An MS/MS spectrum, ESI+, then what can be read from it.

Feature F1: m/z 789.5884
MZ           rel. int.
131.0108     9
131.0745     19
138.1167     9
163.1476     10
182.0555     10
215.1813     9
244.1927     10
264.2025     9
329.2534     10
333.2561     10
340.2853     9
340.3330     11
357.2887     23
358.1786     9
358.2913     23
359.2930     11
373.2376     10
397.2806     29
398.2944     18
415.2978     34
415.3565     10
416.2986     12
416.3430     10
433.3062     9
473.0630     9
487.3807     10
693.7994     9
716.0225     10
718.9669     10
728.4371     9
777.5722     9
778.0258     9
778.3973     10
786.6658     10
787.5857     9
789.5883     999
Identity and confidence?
Fragments with one fitting formula: 163.1476 C12H19+. No confident formula. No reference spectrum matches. It comes off at 794 s.

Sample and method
Organisms in the study include: Homo sapiens, Rattus norvegicus
Acquired on: maXis
Preparation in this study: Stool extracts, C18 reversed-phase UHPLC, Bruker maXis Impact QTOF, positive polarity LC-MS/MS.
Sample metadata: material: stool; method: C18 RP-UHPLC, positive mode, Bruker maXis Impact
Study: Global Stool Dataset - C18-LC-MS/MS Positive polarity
